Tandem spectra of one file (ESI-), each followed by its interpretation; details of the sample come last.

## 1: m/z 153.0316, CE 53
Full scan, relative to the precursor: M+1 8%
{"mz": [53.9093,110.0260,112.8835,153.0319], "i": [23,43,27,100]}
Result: Likely inorganic or metal-containing ion. A better scan would help confirm this. It comes off at 8.0 min.

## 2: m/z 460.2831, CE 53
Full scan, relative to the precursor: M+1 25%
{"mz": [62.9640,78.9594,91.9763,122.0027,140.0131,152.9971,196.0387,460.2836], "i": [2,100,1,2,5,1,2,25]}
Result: Ion formula probably C23H43NO6P-. It comes off at 7.9 min.
Fragment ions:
- 78.9594: O3P-
- 140.0131: C2H7NO4P-
- 460.2836: C23H43NO6P- (precursor)

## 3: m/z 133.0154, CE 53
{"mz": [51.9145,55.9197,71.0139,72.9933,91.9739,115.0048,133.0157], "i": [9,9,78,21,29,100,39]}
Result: Neutral losses: H2O to 115.0048. Formula: undetermined. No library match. The spectrum may be mixed. It comes off at 8.0 min.

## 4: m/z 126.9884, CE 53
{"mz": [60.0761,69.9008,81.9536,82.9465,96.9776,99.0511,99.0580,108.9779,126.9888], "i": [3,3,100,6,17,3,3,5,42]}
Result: Likely inorganic or metal-containing ion. It comes off at 8.0 min.

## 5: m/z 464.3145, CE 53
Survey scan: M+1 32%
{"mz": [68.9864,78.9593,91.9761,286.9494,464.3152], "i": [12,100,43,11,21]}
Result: Likely the lipid LPE O-18:1 (C23H48NO6P, [M-H]-). A better scan would help confirm this. It comes off at 8.2 min.
Fragment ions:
- 78.9593: O3P-
- 464.3152: C23H47NO6P- (precursor)

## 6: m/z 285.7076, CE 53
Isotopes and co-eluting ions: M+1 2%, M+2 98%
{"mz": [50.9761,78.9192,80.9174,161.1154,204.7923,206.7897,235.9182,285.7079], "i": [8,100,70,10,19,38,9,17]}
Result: Likely inorganic or metal-containing ion. It comes off at 7.8 min.

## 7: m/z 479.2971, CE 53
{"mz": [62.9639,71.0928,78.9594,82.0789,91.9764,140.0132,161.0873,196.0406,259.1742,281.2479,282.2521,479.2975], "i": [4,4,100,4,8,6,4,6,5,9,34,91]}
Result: A weak lead: LPE 18:1, C23H46NO7P, [M-H]-. What was isolated is the M+1 isotope of that ion. It comes off at 8.0 min.

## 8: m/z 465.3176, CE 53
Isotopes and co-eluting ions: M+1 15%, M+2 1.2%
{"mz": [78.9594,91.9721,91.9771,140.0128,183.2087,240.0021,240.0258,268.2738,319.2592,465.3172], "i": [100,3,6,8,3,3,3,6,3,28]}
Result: A weak lead: LPE O-18:1, C23H48NO6P, [M-H]-. What was isolated is the M+1 isotope of that ion. It comes off at 7.9 min.

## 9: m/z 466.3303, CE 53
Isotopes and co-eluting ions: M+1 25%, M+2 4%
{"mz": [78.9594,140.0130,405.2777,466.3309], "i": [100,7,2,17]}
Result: A weak lead: LPE O-18:0, C23H50NO6P, [M-H]-. It comes off at 8.2 min.
Fragment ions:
- 78.9594: O3P-
- 140.0130: C2H7NO4P-
- 466.3309: C23H49NO6P- (precursor)

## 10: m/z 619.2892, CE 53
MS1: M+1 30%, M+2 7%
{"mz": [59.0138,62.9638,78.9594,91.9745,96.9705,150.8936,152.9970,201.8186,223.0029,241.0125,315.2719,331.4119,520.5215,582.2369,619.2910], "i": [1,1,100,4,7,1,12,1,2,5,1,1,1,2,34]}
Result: A weak lead: LPI 20:4, C29H49O12P, [M-H]-. It comes off at 8.0 min.
Fragment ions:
- 78.9594: O3P-
- 96.9705: H2O4P-
- 152.9970: C3H6O5P-
- 241.0125: C6H10O8P-
- 619.2910: C29H48O12P- (precursor)

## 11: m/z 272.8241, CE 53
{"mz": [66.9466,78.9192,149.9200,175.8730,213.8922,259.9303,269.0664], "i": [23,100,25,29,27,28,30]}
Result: Likely inorganic or metal-containing ion. It comes off at 7.8 min.

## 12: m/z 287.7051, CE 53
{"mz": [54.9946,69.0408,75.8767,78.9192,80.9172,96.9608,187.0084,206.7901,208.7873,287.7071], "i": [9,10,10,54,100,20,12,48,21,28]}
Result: Likely inorganic or metal-containing ion. It comes off at 7.8 min.

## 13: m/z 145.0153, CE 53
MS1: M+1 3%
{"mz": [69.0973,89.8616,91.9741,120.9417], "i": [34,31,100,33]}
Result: Likely inorganic or metal-containing ion. It comes off at 8.0 min.

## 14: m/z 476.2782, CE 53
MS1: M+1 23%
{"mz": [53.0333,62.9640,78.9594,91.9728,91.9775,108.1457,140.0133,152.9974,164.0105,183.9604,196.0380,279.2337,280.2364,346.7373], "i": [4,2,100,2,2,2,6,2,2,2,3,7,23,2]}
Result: Likely the lipid LPE 18:2 (C23H44NO7P, [M-H]-). A better scan would help confirm this. It comes off at 8.0 min.
Fragment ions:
- 78.9594: O3P-
- 279.2337: C18H31O2-

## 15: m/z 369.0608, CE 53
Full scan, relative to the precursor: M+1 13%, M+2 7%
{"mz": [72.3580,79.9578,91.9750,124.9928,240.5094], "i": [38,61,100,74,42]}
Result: Likely inorganic or metal-containing ion. A better scan would help confirm this. It comes off at 8.1 min.

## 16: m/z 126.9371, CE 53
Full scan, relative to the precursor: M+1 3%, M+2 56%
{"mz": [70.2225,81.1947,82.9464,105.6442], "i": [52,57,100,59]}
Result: Likely inorganic or metal-containing ion. A better scan would help confirm this. It comes off at 8.2 min.

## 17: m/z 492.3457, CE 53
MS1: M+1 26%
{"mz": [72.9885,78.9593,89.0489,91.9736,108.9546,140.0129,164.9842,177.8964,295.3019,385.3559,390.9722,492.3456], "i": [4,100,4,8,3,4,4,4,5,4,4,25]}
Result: A weak lead: LPE O-20:1, C25H52NO6P, [M-H]-. A better scan would help confirm this. It comes off at 7.8 min.
Fragment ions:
- 78.9593: O3P-
- 140.0129: C2H7NO4P-
- 295.3019: C20H39O-
- 492.3456: C25H51NO6P- (precursor)

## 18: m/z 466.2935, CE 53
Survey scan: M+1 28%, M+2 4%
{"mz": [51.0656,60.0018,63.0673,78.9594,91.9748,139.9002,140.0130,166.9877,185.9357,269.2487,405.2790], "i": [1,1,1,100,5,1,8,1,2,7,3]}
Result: Likely formula C22H46NO7P ([M-H]-, ion C22H45NO7P-). Class: Glycerophospholipids. It comes off at 8.1 min.
Fragment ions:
- 78.9594: O3P-
- 140.0130: C2H7NO4P-
- 269.2487: C17H33O2-

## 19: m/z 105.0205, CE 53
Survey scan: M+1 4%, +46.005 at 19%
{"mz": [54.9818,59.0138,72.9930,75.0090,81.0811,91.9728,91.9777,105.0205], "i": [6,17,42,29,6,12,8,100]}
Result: Formula: undetermined. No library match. It comes off at 7.9 min.

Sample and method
Species: Rattus norvegicus
Mass spectrometer: Thermo Q Exactive Orbitrap
Time: 3 weeks treatment
Dose: 15 mg/kg/day
Health: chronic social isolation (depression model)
Treatment: fluoxetine
Material: serum
This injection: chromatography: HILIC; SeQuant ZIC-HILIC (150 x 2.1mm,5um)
Title: Potential serum metabolite markers and predictive features of depressive-like behavior and effective fluoxetine treatment in chronically socially isolated rats
